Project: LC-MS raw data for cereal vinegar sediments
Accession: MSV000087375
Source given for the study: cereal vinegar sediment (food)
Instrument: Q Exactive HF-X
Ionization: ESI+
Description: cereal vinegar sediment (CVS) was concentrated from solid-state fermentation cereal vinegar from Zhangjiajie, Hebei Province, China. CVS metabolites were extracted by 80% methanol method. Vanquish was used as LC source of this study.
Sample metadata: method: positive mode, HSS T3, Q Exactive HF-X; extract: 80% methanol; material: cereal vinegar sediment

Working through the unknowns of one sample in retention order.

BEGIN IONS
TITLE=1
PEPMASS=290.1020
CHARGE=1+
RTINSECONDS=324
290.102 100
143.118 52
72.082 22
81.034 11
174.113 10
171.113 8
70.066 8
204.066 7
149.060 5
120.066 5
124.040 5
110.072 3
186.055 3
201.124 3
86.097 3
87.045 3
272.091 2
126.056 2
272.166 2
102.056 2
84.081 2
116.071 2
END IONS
Low-mass fragments fit 171.113 C8H15N2O2+, 143.118 C7H15N2O+, 124.040 C6H6NO2+, 120.066 C4H10NO3+, 110.072 C5H8N3+, 87.045 C4H7O2+, 86.097 C5H12N+, 81.034 C5H5O+, 72.082 C4H10N+, 70.066 C4H8N+. Often a marker: 70.066 (proline immonium); isomers are possible.

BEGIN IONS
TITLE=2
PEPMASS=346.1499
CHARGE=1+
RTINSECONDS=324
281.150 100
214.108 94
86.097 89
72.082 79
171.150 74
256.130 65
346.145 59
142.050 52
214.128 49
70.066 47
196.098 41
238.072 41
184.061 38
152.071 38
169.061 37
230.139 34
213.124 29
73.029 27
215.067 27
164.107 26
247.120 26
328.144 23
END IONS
Precursor loses C5H8O4 to 214.108. Low-mass fragments fit 171.150 C9H19N2O+, 169.061 C7H9N2O3+, 142.050 C6H8NO3+, 86.097 C5H12N+, 73.029 C3H5O2+, 72.082 C4H10N+, 70.066 C4H8N+. Often a marker: 86.097 (leucine or isoleucine immonium), 70.066 (proline immonium); isomers are possible.

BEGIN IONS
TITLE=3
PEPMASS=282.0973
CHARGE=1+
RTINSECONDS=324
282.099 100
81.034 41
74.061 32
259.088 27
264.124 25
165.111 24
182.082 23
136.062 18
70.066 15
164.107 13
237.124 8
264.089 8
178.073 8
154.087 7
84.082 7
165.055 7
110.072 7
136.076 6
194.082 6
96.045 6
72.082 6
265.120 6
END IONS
Best ion formula, uncertain: C13H16NO6+. Confidence 0.64.
Annotated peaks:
- 70.066: C4H8N+
- 72.082: C4H10N+
- 74.061: C3H8NO+
- 81.034: C5H5O+
- 84.082: C5H10N+
- 96.045: C5H6NO+
- 136.076: C8H10NO+
- 154.087: C8H12NO2+
- 164.107: C10H14NO+
- 165.055: C9H9O3+
- 178.073: C6H12NO5+
- 182.082: C9H12NO3+
- 194.082: C10H12NO3+ (C3H4O3 lost)
- 264.089: C13H14NO5+ (H2O lost)
- 282.099: C13H16NO6+ precursor

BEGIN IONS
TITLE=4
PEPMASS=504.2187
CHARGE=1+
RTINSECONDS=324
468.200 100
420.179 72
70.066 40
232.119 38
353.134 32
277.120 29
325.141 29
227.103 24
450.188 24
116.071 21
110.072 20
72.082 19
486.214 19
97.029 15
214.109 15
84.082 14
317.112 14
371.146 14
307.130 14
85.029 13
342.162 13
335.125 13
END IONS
Tentative formulas, best first: C21H34N3O11+ (score 0.18, explains 92%). Precursor loses 2 H2O to 468.200. Low-mass fragments fit 116.071 C5H10NO2+, 110.072 C5H8N3+, 97.029 C5H5O2+, 85.029 C4H5O2+, 84.082 C5H10N+, 72.082 C4H10N+, 70.066 C4H8N+. Often a marker: 110.072 (histidine immonium), 70.066 (proline immonium); isomers are possible.

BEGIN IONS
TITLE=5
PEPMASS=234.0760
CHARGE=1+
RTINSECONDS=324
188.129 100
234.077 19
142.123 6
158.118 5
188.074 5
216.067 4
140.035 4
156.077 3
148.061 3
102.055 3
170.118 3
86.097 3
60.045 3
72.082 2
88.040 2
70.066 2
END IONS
Ion formula C12H12NO4+; adduct and structure open. Some main peaks are unassigned, so the spectrum may be mixed.

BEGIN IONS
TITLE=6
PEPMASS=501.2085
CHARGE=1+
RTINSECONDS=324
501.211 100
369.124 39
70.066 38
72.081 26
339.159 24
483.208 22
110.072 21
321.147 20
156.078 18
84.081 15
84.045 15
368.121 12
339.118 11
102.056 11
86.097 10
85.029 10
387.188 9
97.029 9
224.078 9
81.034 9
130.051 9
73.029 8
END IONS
Precursor loses C6H12O6 to 321.147. Low-mass fragments fit 156.078 C6H10N3O2+, 130.051 C5H8NO3+, 110.072 C5H8N3+, 102.056 C4H8NO2+, 97.029 C5H5O2+, 86.097 C5H12N+, 85.029 C4H5O2+, 84.081 C5H10N+, 81.034 C5H5O+, 72.081 C4H10N+, 70.066 C4H8N+. Often a marker: 110.072 (histidine immonium), 86.097 (leucine or isoleucine immonium), 84.081 (lysine or pipecolate immonium); isomers are possible.

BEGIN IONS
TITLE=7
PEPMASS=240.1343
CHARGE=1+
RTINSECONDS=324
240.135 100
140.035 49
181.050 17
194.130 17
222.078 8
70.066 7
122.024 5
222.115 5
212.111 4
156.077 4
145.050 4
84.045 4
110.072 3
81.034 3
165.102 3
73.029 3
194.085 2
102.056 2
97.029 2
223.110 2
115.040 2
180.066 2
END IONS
Best ion formula, uncertain: C11H18N3O3+. Confidence 0.84.
Annotated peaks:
- 70.066: C4H8N+
- 73.029: C3H5O2+
- 81.034: C5H5O+
- 84.045: C4H6NO+
- 110.072: C5H8N3+
- 122.024: C6H4NO2+
- 140.035: C6H6NO3+
- 156.077: C6H10N3O2+ (C5H8O lost)
- 165.102: C9H13N2O+ (C2H5NO2 lost)
- 194.130: C10H16N3O+ (CH2O2 lost)
- 240.135: C11H18N3O3+ precursor

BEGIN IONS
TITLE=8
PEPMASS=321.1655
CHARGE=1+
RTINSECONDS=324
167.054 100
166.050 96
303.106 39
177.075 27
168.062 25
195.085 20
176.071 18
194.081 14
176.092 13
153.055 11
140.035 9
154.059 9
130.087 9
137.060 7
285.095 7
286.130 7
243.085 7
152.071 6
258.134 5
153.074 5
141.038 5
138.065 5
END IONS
Best ion formula, uncertain: C13H25N2O7+. This ion alone may not settle the call.

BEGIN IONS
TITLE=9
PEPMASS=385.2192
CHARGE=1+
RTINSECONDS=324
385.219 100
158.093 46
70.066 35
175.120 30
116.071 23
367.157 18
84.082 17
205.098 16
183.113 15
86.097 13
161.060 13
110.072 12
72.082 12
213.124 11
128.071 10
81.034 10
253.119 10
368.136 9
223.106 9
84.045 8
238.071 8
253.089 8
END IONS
Tentative formulas, best first: C16H29N6O5+ (score 0.20, explains 87%). Low-mass fragments fit 158.093 C6H12N3O2+, 128.071 C6H10NO2+, 116.071 C5H10NO2+, 110.072 C5H8N3+, 86.097 C5H12N+, 84.082 C5H10N+, 84.045 C4H6NO+, 81.034 C5H5O+, 72.082 C4H10N+, 70.066 C4H8N+. Often a marker: 110.072 (histidine immonium), 86.097 (leucine or isoleucine immonium), 84.082 (lysine or pipecolate immonium); isomers are possible.

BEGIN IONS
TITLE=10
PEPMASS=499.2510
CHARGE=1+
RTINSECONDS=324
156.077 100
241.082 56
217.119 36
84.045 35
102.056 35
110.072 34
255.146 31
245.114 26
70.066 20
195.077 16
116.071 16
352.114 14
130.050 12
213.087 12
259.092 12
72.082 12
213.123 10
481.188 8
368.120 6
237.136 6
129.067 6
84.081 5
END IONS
Best ion formula, uncertain: C21H35N6O8+. This spectrum alone may not be enough to confirm it. Confidence 0.53.
Annotated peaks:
- 70.066: C4H8N+
- 72.082: C4H10N+
- 84.045: C4H6NO+
- 84.081: C5H10N+
- 102.056: C4H8NO2+
- 110.072: C5H8N3+
- 116.071: C5H10NO2+
- 129.067: C5H9N2O2+
- 130.050: C5H8NO3+
- 156.077: C6H10N3O2+
- 195.077: C9H11N2O3+
- 213.087: C9H13N2O4+
- 213.123: C10H17N2O3+
- 217.119: C9H17N2O4+
- 237.136: C11H17N4O2+
- 241.082: C10H13N2O5+
- 245.114: C10H17N2O5+
- 259.092: C8H13N5O5+•

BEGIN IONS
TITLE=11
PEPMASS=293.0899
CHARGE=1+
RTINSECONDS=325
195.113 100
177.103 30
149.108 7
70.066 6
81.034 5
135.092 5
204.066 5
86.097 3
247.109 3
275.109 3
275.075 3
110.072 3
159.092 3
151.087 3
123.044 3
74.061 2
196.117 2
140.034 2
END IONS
Best ion formula, uncertain: C12H18KN2O4+. This ion alone may not settle the call. Confidence 0.55.
Annotated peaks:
- 70.066: C4H8N+
- 81.034: C5H5O+
- 135.092: C8H11N2+
- 149.108: C9H13N2+
- 177.103: C10H13N2O+
- 195.113: C10H15N2O2+ (C2H3KO2 lost)
- 204.066: C11H10NO3+ (CH8KNO lost)

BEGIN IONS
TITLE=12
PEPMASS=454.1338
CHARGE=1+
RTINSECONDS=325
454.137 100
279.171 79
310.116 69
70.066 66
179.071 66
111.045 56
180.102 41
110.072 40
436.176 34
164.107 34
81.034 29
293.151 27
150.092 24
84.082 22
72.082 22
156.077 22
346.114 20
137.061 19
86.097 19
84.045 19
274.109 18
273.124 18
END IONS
Low-mass fragments fit 164.107 C10H14NO+, 156.077 C6H10N3O2+, 150.092 C9H12NO+, 137.061 C8H9O2+, 111.045 C6H7O2+, 110.072 C5H8N3+, 86.097 C5H12N+, 84.082 C5H10N+, 84.045 C4H6NO+, 81.034 C5H5O+, 72.082 C4H10N+, 70.066 C4H8N+. Often a marker: 110.072 (histidine immonium), 86.097 (leucine or isoleucine immonium), 84.082 (lysine or pipecolate immonium); isomers are possible.

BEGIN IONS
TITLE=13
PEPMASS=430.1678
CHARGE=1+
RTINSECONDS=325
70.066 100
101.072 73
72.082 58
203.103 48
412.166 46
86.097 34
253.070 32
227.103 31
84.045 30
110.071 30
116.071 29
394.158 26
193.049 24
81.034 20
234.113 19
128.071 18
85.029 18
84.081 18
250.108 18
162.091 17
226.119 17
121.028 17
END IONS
Low-mass fragments fit 128.071 C6H10NO2+, 116.071 C5H10NO2+, 110.071 C5H8N3+, 101.072 C4H9N2O+, 86.097 C5H12N+, 85.029 C4H5O2+, 84.081 C5H10N+, 84.045 C4H6NO+, 81.034 C5H5O+, 72.082 C4H10N+, 70.066 C4H8N+. Often a marker: 110.071 (histidine immonium), 86.097 (leucine or isoleucine immonium), 84.081 (lysine or pipecolate immonium); isomers are possible.

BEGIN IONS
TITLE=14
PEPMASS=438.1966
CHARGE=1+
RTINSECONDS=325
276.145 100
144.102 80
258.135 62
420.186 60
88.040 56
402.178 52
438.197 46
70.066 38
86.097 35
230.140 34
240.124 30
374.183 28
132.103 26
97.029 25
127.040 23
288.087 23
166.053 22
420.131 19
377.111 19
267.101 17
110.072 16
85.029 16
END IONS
Best ion formula, uncertain: C18H32NO11+. Confidence 0.88.
Annotated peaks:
- 70.066: C4H8N+
- 85.029: C4H5O2+
- 86.097: C5H12N+
- 88.040: C3H6NO2+
- 97.029: C5H5O2+
- 127.040: C6H7O3+
- 132.103: C6H14NO2+
- 144.102: C7H14NO2+
- 230.140: C11H20NO4+
- 240.124: C12H18NO4+
- 258.135: C12H20NO5+
- 276.145: C12H22NO6+
- 374.183: C17H28NO8+ (CH2O2 + H2O lost)
- 402.178: C18H28NO9+ (2 H2O lost)
- 438.197: C18H32NO11+ precursor

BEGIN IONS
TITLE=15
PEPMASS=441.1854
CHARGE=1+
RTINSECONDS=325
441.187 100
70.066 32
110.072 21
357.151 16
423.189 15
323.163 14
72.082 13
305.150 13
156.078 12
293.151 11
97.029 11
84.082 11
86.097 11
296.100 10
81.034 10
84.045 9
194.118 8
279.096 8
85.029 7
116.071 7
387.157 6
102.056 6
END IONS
Best ion formula, uncertain: C20H29N2O9+. This spectrum alone may not be enough to confirm it. Confidence 0.57.
Annotated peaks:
- 70.066: C4H8N+
- 72.082: C4H10N+
- 81.034: C5H5O+
- 84.045: C4H6NO+
- 84.082: C5H10N+
- 85.029: C4H5O2+
- 86.097: C5H12N+
- 97.029: C5H5O2+
- 102.056: C4H8NO2+
- 116.071: C5H10NO2+
- 194.118: C11H16NO2+
- 293.151: C15H21N2O4+
- 296.100: C10H18NO9+
- 305.150: C16H21N2O4+
- 323.163: C16H23N2O5+
- 387.157: C20H23N2O6+ (3 H2O lost)
- 441.187: C20H29N2O9+ precursor
Ranked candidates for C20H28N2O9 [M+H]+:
- NC(Cc1ccc(O)cc1)C(=O)N1CCCC1C(=O)OCC1OC(O)C(O)C(O)C1O (6%)
- O=C(O)C1CCCN1C(=O)C(Cc1ccc(O)cc1)NCC1(O)OC(CO)C(O)C1O (in silico) (4%)
- not listed (90%)

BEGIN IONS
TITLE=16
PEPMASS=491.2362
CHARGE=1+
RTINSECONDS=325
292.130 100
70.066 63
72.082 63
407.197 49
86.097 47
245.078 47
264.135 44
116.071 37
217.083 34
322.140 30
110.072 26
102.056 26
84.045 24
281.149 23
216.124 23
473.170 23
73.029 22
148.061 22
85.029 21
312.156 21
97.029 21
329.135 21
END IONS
Low-mass fragments fit 148.061 C5H10NO4+, 116.071 C5H10NO2+, 110.072 C5H8N3+, 102.056 C4H8NO2+, 97.029 C5H5O2+, 86.097 C5H12N+, 85.029 C4H5O2+, 84.045 C4H6NO+, 73.029 C3H5O2+, 72.082 C4H10N+, 70.066 C4H8N+. Often a marker: 110.072 (histidine immonium), 86.097 (leucine or isoleucine immonium), 84.045 (glutamate or glutamine fragment); isomers are possible.

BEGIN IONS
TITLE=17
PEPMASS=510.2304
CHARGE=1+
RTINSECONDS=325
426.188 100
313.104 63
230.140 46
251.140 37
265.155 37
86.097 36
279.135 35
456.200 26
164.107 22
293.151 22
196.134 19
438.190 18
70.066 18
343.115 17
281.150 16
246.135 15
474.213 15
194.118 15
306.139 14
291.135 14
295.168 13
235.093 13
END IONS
Precursor loses 2 H2O to 474.213. Low-mass fragments fit 164.107 C10H14NO+, 86.097 C5H12N+, 70.066 C4H8N+. Often a marker: 86.097 (leucine or isoleucine immonium), 70.066 (proline immonium); isomers are possible.

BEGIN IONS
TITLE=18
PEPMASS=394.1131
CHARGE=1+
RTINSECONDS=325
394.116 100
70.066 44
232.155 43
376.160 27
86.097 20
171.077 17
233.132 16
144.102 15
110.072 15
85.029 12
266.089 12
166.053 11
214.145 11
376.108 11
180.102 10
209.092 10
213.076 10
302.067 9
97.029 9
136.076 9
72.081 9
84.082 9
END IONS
Low-mass fragments fit 171.077 C7H11N2O3+, 144.102 C7H14NO2+, 136.076 C8H10NO+, 110.072 C5H8N3+, 97.029 C5H5O2+, 86.097 C5H12N+, 85.029 C4H5O2+, 84.082 C5H10N+, 72.081 C4H10N+, 70.066 C4H8N+. Often a marker: 136.076 (tyrosine immonium), 110.072 (histidine immonium), 86.097 (leucine or isoleucine immonium); isomers are possible.

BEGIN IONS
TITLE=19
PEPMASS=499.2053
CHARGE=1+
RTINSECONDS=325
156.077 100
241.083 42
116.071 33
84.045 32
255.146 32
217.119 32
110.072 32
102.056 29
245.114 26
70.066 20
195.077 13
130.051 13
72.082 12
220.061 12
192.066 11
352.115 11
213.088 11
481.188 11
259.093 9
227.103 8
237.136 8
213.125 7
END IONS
Low-mass fragments fit 156.077 C6H10N3O2+, 130.051 C5H8NO3+, 116.071 C5H10NO2+, 110.072 C5H8N3+, 102.056 C4H8NO2+, 84.045 C4H6NO+, 72.082 C4H10N+, 70.066 C4H8N+. Often a marker: 110.072 (histidine immonium), 84.045 (glutamate or glutamine fragment), 70.066 (proline immonium); isomers are possible.

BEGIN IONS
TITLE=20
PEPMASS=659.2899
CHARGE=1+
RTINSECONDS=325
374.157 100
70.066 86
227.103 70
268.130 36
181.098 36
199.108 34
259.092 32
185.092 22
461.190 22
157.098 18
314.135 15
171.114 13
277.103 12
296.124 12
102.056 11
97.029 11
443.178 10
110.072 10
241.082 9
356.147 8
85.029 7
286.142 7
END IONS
Best ion formula, uncertain: C27H43N6O13+. Confidence 0.56.
Annotated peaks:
- 70.066: C4H8N+
- 85.029: C4H5O2+
- 97.029: C5H5O2+
- 102.056: C4H8NO2+
- 110.072: C5H8N3+
- 157.098: C7H13N2O2+
- 171.114: C8H15N2O2+
- 181.098: C9H13N2O2+
- 185.092: C8H13N2O3+
- 199.108: C9H15N2O3+
- 227.103: C10H15N2O4+
- 259.092: C8H13N5O5+•
- 268.130: C12H18N3O4+
- 277.103: C22H13+
- 286.142: C12H20N3O5+
- 314.135: C13H20N3O6+
- 356.147: C15H22N3O7+
- 374.157: C15H24N3O8+
- 461.190: C18H29N4O10+

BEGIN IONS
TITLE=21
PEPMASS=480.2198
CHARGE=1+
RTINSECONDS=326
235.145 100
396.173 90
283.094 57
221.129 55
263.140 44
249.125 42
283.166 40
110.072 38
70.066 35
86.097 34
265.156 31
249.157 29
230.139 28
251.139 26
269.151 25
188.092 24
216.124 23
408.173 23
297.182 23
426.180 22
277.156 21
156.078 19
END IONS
Low-mass fragments fit 156.078 C6H10N3O2+, 110.072 C5H8N3+, 86.097 C5H12N+, 70.066 C4H8N+. Often a marker: 110.072 (histidine immonium), 86.097 (leucine or isoleucine immonium), 70.066 (proline immonium); isomers are possible.

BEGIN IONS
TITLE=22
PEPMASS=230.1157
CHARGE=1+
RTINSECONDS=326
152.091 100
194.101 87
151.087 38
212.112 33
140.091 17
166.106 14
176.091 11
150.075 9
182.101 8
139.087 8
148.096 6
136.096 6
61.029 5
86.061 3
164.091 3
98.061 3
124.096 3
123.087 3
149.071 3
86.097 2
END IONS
Low-mass fragments fit 151.087 C8H11N2O+, 139.087 C7H11N2O+.
